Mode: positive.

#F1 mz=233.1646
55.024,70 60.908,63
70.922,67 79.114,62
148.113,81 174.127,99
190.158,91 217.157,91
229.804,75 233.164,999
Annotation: Tentative composition C14H21N2O+. Retention 5.8 min.

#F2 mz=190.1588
57.927,33 57.937,42
129.886,37 148.111,477[C10H14N+]
149.023,311 190.159,999[C13H20N+ (precursor)]
Annotation: C13H20N+; most likely C13H19N as [M+H]+. No structure assigned. Estimated probability 0.71. Retention 5.8 min.

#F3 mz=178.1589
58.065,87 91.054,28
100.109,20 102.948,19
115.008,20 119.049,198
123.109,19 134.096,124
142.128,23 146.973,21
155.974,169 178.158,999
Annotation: Tentative composition C12H20N+. Retention 5.9 min.

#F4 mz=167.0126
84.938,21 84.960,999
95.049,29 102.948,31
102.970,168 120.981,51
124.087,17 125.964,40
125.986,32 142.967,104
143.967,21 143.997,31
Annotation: Likely inorganic or metal-containing ion. Estimated probability 0.80. Retention 5.9 min.

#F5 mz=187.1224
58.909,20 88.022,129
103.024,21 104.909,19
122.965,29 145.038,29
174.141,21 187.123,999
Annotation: Tentative composition C12H15N2+. This scan alone may not settle the call. Retention 5.9 min.

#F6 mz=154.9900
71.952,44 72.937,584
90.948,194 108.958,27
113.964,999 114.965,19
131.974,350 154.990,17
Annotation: Likely inorganic or metal-containing ion. Estimated probability 0.80. Retention 5.9 min.

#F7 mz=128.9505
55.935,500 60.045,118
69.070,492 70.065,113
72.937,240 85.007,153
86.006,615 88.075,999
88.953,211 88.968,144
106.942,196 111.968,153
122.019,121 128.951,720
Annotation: Likely iron adduct ion: FeC2H3NO2+. This scan alone may not settle the call. Estimated probability 0.95. Retention 6.0 min.

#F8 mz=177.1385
88.021,20 119.049,123
134.096,325[C9H12N+] 177.138,999[C11H17N2+ (precursor)]
Annotation: C11H17N2+; most likely C11H16N2 as [M+H]+. No structure assigned. Estimated probability 0.89. Retention 6.0 min.
Ranked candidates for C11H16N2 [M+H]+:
  20% 1-(3-Methylphenyl)piperazine, Cc1cccc(N2CCNCC2)c1
  5% 1-(4-methylphenyl)piperazine, Cc1ccc(N2CCNCC2)cc1
  3% Ortho-Methylphenylpiperazine, Cc1ccccc1N1CCNCC1
  3% 1-methyl-3-phenylpiperazine, CN1CCNC(c2ccccc2)C1
  69% none of these

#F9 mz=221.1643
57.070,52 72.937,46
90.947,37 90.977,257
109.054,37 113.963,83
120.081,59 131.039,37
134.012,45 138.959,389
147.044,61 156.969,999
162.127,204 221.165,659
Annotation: Likely inorganic or metal-containing ion. Estimated probability 0.80. Retention 6.1 min.

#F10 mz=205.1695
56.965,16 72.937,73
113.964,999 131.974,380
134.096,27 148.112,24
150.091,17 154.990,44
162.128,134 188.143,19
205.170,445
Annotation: Tentative composition C13H21N2+. This spectrum alone may not be enough to confirm it. Some main peaks are unassigned, so the spectrum may be mixed. Retention 6.1 min.

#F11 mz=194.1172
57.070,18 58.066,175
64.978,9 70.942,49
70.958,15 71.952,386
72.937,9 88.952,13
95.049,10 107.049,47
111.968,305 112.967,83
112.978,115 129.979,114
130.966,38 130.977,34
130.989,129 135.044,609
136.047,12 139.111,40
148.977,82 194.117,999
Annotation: C11H16NO2+; most likely C11H16NO2 as [M]+. No structure assigned. Retention 6.1 min.

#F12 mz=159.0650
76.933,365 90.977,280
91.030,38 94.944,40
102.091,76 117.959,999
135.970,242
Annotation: Likely inorganic or metal-containing ion. Estimated probability 0.80. Retention 6.1 min.

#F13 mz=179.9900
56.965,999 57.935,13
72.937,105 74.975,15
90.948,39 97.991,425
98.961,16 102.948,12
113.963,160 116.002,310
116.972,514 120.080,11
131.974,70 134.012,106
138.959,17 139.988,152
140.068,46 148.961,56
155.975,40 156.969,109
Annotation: Likely inorganic or metal-containing ion. Estimated probability 0.80. Retention 6.1 min.

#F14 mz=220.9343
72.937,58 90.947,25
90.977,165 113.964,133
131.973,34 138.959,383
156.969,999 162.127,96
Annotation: Likely inorganic or metal-containing ion. Estimated probability 0.80. Retention 6.1 min.

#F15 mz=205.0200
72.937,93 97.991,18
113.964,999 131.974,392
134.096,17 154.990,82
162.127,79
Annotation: Likely inorganic or metal-containing ion. Estimated probability 0.80. Retention 6.2 min.

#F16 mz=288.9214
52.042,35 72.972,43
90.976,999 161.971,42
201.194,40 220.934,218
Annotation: Likely inorganic or metal-containing ion. Estimated probability 0.65. Retention 6.2 min.

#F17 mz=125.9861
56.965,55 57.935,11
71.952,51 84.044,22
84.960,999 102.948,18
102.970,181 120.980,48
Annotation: Likely calcium adduct ion: CaC3H4NO2+. Estimated probability 0.65. Retention 6.2 min.

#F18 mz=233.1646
57.951,52 162.128,76[C11H16N+]
174.127,260[C12H16N+] 233.165,999[C14H21N2O+ (precursor)]
Annotation: C14H21N2O+; most likely C14H20N2O as [M+H]+. No structure assigned. Estimated probability 0.89. Retention 6.2 min.

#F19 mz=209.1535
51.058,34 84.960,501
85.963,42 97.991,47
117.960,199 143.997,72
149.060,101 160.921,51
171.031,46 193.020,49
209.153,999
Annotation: Tentative composition C13H21O2+. This scan alone may not settle the call. Retention 6.2 min.

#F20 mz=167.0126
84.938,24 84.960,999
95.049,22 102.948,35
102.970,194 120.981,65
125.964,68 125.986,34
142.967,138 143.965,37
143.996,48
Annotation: Likely inorganic or metal-containing ion. Estimated probability 0.80. Retention 6.3 min.

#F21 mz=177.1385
58.065,42[C3H8N+] 70.936,18
76.104,18 88.021,27
111.968,18 119.049,92
134.096,349[C9H12N+] 135.100,17
160.111,33 177.138,999[C11H17N2+ (precursor)]
Annotation: Composition C11H17N2+; not identified further. This scan alone may not settle the call. Estimated probability 0.98. Retention 6.4 min.
Ranked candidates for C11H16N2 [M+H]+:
  14% 1-methyl-3-phenylpiperazine, CN1CCNC(c2ccccc2)C1
  9% 1-(3-Methylphenyl)piperazine, Cc1cccc(N2CCNCC2)c1
  3% 1-(4-methylphenyl)piperazine, Cc1ccc(N2CCNCC2)cc1
  74% none of these

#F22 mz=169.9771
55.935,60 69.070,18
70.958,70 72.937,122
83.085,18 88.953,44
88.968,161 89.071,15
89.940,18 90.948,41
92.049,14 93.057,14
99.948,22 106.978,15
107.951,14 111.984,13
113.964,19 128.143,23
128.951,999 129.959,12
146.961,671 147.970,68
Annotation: Likely inorganic or metal-containing ion. Estimated probability 0.80. Retention 6.4 min.

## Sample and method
Instrument: Q Exactive
Sample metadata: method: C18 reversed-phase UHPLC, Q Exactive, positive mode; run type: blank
Data set: SEED - Rat Cecum
